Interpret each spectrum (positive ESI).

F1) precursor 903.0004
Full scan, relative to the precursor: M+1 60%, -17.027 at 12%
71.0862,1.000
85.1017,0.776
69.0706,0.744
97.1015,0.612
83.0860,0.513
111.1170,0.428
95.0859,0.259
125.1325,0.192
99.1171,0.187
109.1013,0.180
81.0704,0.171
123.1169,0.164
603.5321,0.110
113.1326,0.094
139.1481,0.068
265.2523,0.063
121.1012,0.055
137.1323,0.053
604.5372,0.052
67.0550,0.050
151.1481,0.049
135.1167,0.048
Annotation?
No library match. Formula: undetermined. Low-mass fragments fit 139.1481 C10H19+, 137.1323 C10H17+, 125.1325 C9H17+, 121.1012 C9H13+, 113.1326 C8H17+, 111.1170 C8H15+, 109.1013 C8H13+, 99.1171 C7H15+, 97.1015 C7H13+, 95.0859 C7H11+, 85.1017 C6H13+, 83.0860 C6H11+, 81.0704 C6H9+, 71.0862 C5H11+, 69.0706 C5H9+. It comes off at 1320 s. CE 30.

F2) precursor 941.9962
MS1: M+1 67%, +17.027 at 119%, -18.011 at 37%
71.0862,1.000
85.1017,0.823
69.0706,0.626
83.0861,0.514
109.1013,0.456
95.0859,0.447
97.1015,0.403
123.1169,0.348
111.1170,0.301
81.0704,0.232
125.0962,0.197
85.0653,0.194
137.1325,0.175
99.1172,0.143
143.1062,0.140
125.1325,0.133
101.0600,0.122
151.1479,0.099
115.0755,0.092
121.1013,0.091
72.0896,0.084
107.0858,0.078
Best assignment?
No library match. Formula: undetermined. Low-mass fragments fit 151.1479 C11H19+, 137.1325 C10H17+, 125.1325 C9H17+, 125.0962 C8H13O+, 121.1013 C9H13+, 115.0755 C6H11O2+, 111.1170 C8H15+, 109.1013 C8H13+, 107.0858 C8H11+, 101.0600 C5H9O2+, 99.1172 C7H15+, 97.1015 C7H13+, 95.0859 C7H11+, 85.1017 C6H13+, 85.0653 C5H9O+, 83.0861 C6H11+, 81.0704 C6H9+, 71.0862 C5H11+, 69.0706 C5H9+. It comes off at 1320 s. CE 30.

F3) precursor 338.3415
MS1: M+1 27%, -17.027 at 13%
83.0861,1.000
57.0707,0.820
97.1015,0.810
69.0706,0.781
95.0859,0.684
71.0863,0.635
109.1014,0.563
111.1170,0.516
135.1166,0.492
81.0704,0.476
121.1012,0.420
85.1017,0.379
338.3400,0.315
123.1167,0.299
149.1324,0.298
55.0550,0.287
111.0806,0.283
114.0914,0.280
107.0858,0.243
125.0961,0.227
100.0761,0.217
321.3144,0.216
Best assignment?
C22H44NO+; most likely C22H43NO as [M+H]+. No structure assigned. Likely class: Fatty Acyls. Confidence 0.94. It comes off at 1322 s. CE 30.
Peaks:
  338.3400: C22H44NO+ precursor
  149.1324: C11H17+
  135.1166: C10H15+
  125.0961: C8H13O+
  121.1012: C9H13+
  114.0914: C6H12NO+
  111.1170: C8H15+
  111.0806: C7H11O+
  109.1014: C8H13+
  107.0858: C8H11+
  100.0761: C5H10NO+
  97.1015: C7H13+
  95.0859: C7H11+
  85.1017: C6H13+
  83.0861: C6H11+
  81.0704: C6H9+
  71.0863: C5H11+
  69.0706: C5H9+
  57.0707: C4H9+
  55.0550: C4H7+

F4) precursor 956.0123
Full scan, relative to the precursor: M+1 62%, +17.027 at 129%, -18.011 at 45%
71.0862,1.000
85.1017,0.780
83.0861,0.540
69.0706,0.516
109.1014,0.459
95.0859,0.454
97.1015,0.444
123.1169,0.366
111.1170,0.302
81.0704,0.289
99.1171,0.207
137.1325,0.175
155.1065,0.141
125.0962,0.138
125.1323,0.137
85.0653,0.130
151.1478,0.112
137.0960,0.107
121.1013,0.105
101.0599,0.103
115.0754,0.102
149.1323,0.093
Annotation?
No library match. Formula: undetermined. Low-mass fragments fit 151.1478 C11H19+, 149.1323 C11H17+, 137.1325 C10H17+, 137.0960 C9H13O+, 125.1323 C9H17+, 125.0962 C8H13O+, 121.1013 C9H13+, 115.0754 C6H11O2+, 111.1170 C8H15+, 109.1014 C8H13+, 101.0599 C5H9O2+, 99.1171 C7H15+, 97.1015 C7H13+, 95.0859 C7H11+, 85.1017 C6H13+, 85.0653 C5H9O+, 83.0861 C6H11+, 81.0704 C6H9+, 71.0862 C5H11+, 69.0706 C5H9+. It comes off at 1324 s. CE 30.

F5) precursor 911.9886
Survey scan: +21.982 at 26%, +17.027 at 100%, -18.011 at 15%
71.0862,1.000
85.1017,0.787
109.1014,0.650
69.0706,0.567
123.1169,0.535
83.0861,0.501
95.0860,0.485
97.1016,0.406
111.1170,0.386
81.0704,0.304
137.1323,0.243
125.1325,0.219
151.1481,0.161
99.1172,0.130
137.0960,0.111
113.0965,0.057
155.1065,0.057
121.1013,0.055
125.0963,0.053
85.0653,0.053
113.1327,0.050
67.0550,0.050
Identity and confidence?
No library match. Formula: undetermined. Low-mass fragments fit 151.1481 C11H19+, 137.1323 C10H17+, 137.0960 C9H13O+, 125.1325 C9H17+, 125.0963 C8H13O+, 121.1013 C9H13+, 113.1327 C8H17+, 113.0965 C7H13O+, 111.1170 C8H15+, 109.1014 C8H13+, 99.1172 C7H15+, 97.1016 C7H13+, 95.0860 C7H11+, 85.1017 C6H13+, 85.0653 C5H9O+, 83.0861 C6H11+, 81.0704 C6H9+, 71.0862 C5H11+, 69.0706 C5H9+. It comes off at 1324 s. CE 30.

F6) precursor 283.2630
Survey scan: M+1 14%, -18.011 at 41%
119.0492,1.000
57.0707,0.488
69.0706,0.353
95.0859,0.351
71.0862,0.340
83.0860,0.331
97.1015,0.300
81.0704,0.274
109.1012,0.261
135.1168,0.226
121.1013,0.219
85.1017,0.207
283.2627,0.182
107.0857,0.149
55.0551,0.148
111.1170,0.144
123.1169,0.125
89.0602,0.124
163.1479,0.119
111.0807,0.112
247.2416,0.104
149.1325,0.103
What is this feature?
C18H35O2+; most likely C18H34O2 as [M+H]+. No structure assigned. Confidence 0.78. It comes off at 1324 s. CE 30.
Peaks:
  283.2627: C18H35O2+ precursor
  247.2416: C18H31+ (loss of 2 H2O)
  149.1325: C11H17+
  135.1168: C10H15+
  121.1013: C9H13+
  111.1170: C8H15+
  111.0807: C7H11O+
  109.1012: C8H13+
  107.0857: C8H11+
  97.1015: C7H13+
  95.0859: C7H11+
  85.1017: C6H13+
  83.0860: C6H11+
  81.0704: C6H9+
  71.0862: C5H11+
  69.0706: C5H9+
  57.0707: C4H9+
  55.0551: C4H7+

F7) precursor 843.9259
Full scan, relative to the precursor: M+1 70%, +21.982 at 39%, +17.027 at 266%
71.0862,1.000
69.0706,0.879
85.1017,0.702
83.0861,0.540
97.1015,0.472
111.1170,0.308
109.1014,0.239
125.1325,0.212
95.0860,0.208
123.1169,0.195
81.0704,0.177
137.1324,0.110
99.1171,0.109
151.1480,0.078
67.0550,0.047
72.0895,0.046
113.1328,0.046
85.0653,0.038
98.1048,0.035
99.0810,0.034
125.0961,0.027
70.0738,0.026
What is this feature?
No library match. Formula: undetermined. Low-mass fragments fit 151.1480 C11H19+, 137.1324 C10H17+, 125.1325 C9H17+, 111.1170 C8H15+, 109.1014 C8H13+, 99.1171 C7H15+, 97.1015 C7H13+, 95.0860 C7H11+, 85.1017 C6H13+, 83.0861 C6H11+, 81.0704 C6H9+, 71.0862 C5H11+, 69.0706 C5H9+. It comes off at 1325 s. CE 30.

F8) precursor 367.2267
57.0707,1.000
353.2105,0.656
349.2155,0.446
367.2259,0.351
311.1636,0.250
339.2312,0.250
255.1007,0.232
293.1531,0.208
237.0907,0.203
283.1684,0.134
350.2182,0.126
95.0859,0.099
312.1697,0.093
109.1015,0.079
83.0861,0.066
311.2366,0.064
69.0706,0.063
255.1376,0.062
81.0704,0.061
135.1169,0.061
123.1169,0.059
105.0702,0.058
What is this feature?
C24H31O3+; most likely C24H30O3 as [M+H]+. No structure assigned. Confidence 0.85. It comes off at 1325 s. CE 30.
Peaks:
  367.2259: C24H31O3+ precursor
  353.2105: C23H29O3+ (loss of CH2)
  349.2155: C24H29O2+ (loss of H2O)
  339.2312: C23H31O2+ (loss of CO)
  311.2366: C22H31O+ (loss of C2O2)
  311.1636: C20H23O3+ (loss of C4H8)
  293.1531: C20H21O2+ (loss of C4H10O)
  255.1376: C17H19O2+
  237.0907: C16H13O2+
  135.1169: C10H15+
  109.1015: C8H13+
  105.0702: C8H9+
  95.0859: C7H11+
  83.0861: C6H11+
  81.0704: C6H9+
  69.0706: C5H9+
  57.0707: C4H9+

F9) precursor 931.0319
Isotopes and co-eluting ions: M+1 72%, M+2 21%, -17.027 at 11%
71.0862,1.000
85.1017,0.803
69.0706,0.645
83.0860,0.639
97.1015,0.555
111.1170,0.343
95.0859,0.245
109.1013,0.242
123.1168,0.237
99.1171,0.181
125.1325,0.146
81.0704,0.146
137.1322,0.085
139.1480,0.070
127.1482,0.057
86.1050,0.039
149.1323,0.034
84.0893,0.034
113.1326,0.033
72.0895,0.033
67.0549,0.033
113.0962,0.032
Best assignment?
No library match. Formula: undetermined. Low-mass fragments fit 139.1480 C10H19+, 137.1322 C10H17+, 127.1482 C9H19+, 125.1325 C9H17+, 111.1170 C8H15+, 109.1013 C8H13+, 99.1171 C7H15+, 97.1015 C7H13+, 95.0859 C7H11+, 85.1017 C6H13+, 83.0860 C6H11+, 81.0704 C6H9+, 71.0862 C5H11+, 69.0706 C5H9+. It comes off at 1325 s. CE 30.

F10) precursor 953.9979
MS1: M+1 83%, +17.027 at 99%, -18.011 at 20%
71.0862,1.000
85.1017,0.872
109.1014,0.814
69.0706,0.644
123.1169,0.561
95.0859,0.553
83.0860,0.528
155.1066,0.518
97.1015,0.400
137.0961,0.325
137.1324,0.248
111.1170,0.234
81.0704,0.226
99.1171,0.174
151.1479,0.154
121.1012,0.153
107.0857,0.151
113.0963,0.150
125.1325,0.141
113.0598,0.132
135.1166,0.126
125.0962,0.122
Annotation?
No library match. Formula: undetermined. Low-mass fragments fit 155.1066 C9H15O2+, 151.1479 C11H19+, 137.1324 C10H17+, 137.0961 C9H13O+, 135.1166 C10H15+, 125.1325 C9H17+, 125.0962 C8H13O+, 121.1012 C9H13+, 113.0963 C7H13O+, 113.0598 C6H9O2+, 111.1170 C8H15+, 109.1014 C8H13+, 107.0857 C8H11+, 99.1171 C7H15+, 97.1015 C7H13+, 95.0859 C7H11+, 85.1017 C6H13+, 83.0860 C6H11+, 81.0704 C6H9+, 71.0862 C5H11+, 69.0706 C5H9+. It comes off at 1326 s. CE 30.

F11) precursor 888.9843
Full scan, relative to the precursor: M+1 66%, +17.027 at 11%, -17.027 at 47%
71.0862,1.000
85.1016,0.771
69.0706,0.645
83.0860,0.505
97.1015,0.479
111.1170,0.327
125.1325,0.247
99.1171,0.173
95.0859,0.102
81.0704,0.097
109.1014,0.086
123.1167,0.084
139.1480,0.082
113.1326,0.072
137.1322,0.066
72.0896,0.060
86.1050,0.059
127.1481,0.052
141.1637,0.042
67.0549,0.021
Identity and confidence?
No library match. Formula: undetermined. Low-mass fragments fit 139.1480 C10H19+, 137.1322 C10H17+, 127.1481 C9H19+, 125.1325 C9H17+, 113.1326 C8H17+, 111.1170 C8H15+, 109.1014 C8H13+, 99.1171 C7H15+, 97.1015 C7H13+, 95.0859 C7H11+, 85.1016 C6H13+, 83.0860 C6H11+, 81.0704 C6H9+, 71.0862 C5H11+, 69.0706 C5H9+. It comes off at 1327 s. CE 30.

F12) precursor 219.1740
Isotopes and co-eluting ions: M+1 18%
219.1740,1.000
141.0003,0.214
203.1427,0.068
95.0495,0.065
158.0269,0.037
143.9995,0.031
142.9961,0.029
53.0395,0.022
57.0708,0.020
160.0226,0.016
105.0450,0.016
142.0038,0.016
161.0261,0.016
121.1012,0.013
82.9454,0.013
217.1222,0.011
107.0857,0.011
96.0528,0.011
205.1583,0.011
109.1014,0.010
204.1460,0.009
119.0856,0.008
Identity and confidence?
Ion formula probably C15H23O+. It comes off at 1327 s. CE 30.

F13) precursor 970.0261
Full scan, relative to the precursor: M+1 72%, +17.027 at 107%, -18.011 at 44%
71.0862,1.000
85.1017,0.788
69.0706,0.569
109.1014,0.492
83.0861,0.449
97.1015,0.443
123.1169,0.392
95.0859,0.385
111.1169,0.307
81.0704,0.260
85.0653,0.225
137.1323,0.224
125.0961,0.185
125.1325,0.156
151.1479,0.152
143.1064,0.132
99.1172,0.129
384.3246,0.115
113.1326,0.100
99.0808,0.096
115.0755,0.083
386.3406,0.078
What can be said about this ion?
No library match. Formula: undetermined. Low-mass fragments fit 151.1479 C11H19+, 137.1323 C10H17+, 125.1325 C9H17+, 125.0961 C8H13O+, 115.0755 C6H11O2+, 113.1326 C8H17+, 111.1169 C8H15+, 109.1014 C8H13+, 99.1172 C7H15+, 99.0808 C6H11O+, 97.1015 C7H13+, 95.0859 C7H11+, 85.1017 C6H13+, 85.0653 C5H9O+, 83.0861 C6H11+, 81.0704 C6H9+, 71.0862 C5H11+, 69.0706 C5H9+. It comes off at 1327 s. CE 30.

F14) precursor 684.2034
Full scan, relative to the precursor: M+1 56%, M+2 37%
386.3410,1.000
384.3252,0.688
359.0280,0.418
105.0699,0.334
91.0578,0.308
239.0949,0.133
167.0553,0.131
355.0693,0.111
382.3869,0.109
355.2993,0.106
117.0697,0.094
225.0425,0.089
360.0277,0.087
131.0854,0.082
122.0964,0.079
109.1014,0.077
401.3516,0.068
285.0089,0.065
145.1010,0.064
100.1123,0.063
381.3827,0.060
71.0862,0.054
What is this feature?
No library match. Formula: undetermined. Low-mass fragments fit 145.1010 C11H13+, 131.0854 C10H11+, 122.0964 C8H12N+, 117.0697 C9H9+, 109.1014 C8H13+, 105.0699 C8H9+, 100.1123 C6H14N+, 71.0862 C5H11+. It comes off at 1328 s. CE 30.

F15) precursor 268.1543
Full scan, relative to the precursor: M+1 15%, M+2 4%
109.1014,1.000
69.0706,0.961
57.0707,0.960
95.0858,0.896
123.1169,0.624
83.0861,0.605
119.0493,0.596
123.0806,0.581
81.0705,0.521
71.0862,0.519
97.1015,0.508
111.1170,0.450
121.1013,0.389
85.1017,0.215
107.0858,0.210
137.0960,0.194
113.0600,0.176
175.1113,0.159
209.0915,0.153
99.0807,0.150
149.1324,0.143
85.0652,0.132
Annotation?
C14H22NO4+; most likely C14H18O4 as [M+NH4]+. No structure assigned. Confidence 0.89. It comes off at 1328 s. CE 30.
Peaks:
  175.1113: C12H15O+ (loss of C2H7NO3)
  149.1324: C11H17+
  137.0960: C9H13O+
  123.0806: C8H11O+
  121.1013: C9H13+
  119.0493: C8H7O+
  113.0600: C6H9O2+
  111.1170: C8H15+
  109.1014: C8H13+
  107.0858: C8H11+
  99.0807: C6H11O+
  97.1015: C7H13+
  95.0858: C7H11+
  85.1017: C6H13+
  85.0652: C5H9O+
  83.0861: C6H11+
  81.0705: C6H9+
  71.0862: C5H11+
  69.0706: C5H9+
  57.0707: C4H9+

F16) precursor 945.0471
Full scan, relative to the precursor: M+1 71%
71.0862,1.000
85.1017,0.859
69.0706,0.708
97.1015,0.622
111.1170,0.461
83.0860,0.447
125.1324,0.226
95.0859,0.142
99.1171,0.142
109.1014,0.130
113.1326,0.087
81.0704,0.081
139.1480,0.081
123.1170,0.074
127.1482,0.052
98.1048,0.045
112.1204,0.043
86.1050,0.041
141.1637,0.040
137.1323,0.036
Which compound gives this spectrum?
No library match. Formula: undetermined. Low-mass fragments fit 139.1480 C10H19+, 127.1482 C9H19+, 125.1324 C9H17+, 113.1326 C8H17+, 111.1170 C8H15+, 109.1014 C8H13+, 99.1171 C7H15+, 97.1015 C7H13+, 95.0859 C7H11+, 85.1017 C6H13+, 83.0860 C6H11+, 81.0704 C6H9+, 71.0862 C5H11+, 69.0706 C5H9+. It comes off at 1328 s. CE 30.

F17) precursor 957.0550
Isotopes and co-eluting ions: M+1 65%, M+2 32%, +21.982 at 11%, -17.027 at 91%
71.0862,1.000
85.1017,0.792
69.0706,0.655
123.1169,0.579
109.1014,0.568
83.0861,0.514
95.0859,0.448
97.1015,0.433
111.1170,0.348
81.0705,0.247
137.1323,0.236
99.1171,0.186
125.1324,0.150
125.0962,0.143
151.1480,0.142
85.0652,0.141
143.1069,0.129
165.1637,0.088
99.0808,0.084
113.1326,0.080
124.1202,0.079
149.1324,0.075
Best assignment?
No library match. Formula: undetermined. Low-mass fragments fit 165.1637 C12H21+, 151.1480 C11H19+, 149.1324 C11H17+, 143.1069 C8H15O2+, 137.1323 C10H17+, 125.1324 C9H17+, 125.0962 C8H13O+, 113.1326 C8H17+, 111.1170 C8H15+, 109.1014 C8H13+, 99.1171 C7H15+, 99.0808 C6H11O+, 97.1015 C7H13+, 95.0859 C7H11+, 85.1017 C6H13+, 85.0652 C5H9O+, 83.0861 C6H11+, 81.0705 C6H9+, 71.0862 C5H11+, 69.0706 C5H9+. It comes off at 1329 s. CE 30.

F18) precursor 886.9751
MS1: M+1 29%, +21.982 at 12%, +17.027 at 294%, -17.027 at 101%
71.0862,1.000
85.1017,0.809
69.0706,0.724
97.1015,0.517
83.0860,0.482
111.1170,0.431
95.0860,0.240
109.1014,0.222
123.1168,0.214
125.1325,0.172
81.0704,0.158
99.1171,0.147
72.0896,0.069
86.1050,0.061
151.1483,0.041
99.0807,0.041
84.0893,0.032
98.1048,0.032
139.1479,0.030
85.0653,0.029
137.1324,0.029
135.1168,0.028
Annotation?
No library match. Formula: undetermined. Low-mass fragments fit 125.1325 C9H17+, 111.1170 C8H15+, 109.1014 C8H13+, 99.1171 C7H15+, 97.1015 C7H13+, 95.0860 C7H11+, 85.1017 C6H13+, 83.0860 C6H11+, 81.0704 C6H9+, 71.0862 C5H11+, 69.0706 C5H9+. It comes off at 1329 s. CE 30.

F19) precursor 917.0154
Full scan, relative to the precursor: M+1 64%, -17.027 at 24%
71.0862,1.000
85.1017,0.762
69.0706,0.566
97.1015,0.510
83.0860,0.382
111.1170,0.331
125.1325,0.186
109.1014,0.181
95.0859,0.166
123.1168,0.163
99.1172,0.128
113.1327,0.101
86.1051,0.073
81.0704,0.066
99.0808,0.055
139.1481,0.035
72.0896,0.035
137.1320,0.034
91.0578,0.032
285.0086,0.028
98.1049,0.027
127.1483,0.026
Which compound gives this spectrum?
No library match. Formula: undetermined. Low-mass fragments fit 125.1325 C9H17+, 113.1327 C8H17+, 111.1170 C8H15+, 109.1014 C8H13+, 99.1172 C7H15+, 99.0808 C6H11O+, 97.1015 C7H13+, 95.0859 C7H11+, 85.1017 C6H13+, 83.0860 C6H11+, 81.0704 C6H9+, 71.0862 C5H11+, 69.0706 C5H9+. It comes off at 1329 s. CE 30.

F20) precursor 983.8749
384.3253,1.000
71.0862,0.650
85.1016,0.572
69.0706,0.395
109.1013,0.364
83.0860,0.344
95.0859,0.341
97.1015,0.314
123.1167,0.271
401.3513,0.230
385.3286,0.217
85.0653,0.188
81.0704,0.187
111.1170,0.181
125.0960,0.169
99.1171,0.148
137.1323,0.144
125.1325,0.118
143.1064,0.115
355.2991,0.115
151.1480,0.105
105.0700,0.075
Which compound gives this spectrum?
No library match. Formula: undetermined. Low-mass fragments fit 151.1480 C11H19+, 137.1323 C10H17+, 125.1325 C9H17+, 125.0960 C8H13O+, 111.1170 C8H15+, 109.1013 C8H13+, 105.0700 C8H9+, 99.1171 C7H15+, 97.1015 C7H13+, 95.0859 C7H11+, 85.1016 C6H13+, 85.0653 C5H9O+, 83.0860 C6H11+, 81.0704 C6H9+, 71.0862 C5H11+, 69.0706 C5H9+. The spectrum may be mixed. It comes off at 1329 s. CE 30.

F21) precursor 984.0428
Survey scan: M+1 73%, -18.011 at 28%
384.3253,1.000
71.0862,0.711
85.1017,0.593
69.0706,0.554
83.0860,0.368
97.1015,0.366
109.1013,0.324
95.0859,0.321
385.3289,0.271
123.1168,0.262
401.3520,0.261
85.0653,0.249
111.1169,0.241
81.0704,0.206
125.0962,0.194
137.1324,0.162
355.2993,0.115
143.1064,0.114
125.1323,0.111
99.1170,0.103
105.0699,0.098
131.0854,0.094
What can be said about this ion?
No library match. Formula: undetermined. Low-mass fragments fit 137.1324 C10H17+, 131.0854 C10H11+, 125.1323 C9H17+, 125.0962 C8H13O+, 111.1169 C8H15+, 109.1013 C8H13+, 105.0699 C8H9+, 99.1170 C7H15+, 97.1015 C7H13+, 95.0859 C7H11+, 85.1017 C6H13+, 85.0653 C5H9O+, 83.0860 C6H11+, 81.0704 C6H9+, 71.0862 C5H11+, 69.0706 C5H9+. It comes off at 1330 s. CE 30.

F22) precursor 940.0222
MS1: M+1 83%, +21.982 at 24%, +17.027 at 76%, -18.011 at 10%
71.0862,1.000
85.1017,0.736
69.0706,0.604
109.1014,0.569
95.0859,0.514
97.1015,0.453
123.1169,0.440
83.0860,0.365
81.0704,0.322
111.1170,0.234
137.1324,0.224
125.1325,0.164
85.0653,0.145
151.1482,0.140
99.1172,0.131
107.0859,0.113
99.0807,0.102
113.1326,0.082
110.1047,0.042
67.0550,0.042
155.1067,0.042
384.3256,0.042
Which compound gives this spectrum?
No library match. Formula: undetermined. Low-mass fragments fit 151.1482 C11H19+, 137.1324 C10H17+, 125.1325 C9H17+, 113.1326 C8H17+, 111.1170 C8H15+, 109.1014 C8H13+, 107.0859 C8H11+, 99.1172 C7H15+, 99.0807 C6H11O+, 97.1015 C7H13+, 95.0859 C7H11+, 85.1017 C6H13+, 85.0653 C5H9O+, 83.0860 C6H11+, 81.0704 C6H9+, 71.0862 C5H11+, 69.0706 C5H9+. It comes off at 1330 s. CE 30.

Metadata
Species: Cricetulus griseus
MS platform: Thermo Q Exactive Orbitrap
Study design: Lipidomics of Golgi membrane from Chinese hamster ovary cells to detect short acyl chain phosphatidylcholines. The finding suggests how short phosphatidic acid and diacylglycerol could be generated for COPI vesicle fission. Only one run is present, so there is no comparison.
Material: Golgi membrane from CHO cells
Extract: acidified chloroform/methanol (1:2)
Sample metadata: Golgi membrane sample; chromatography: Reversed phase; ACQUITY BEH C8 column (2.1 × 100 mm, 1.7 µm)
Title: Analysis of short chain phosphatidylcholine (PC) on the Golgi membrane
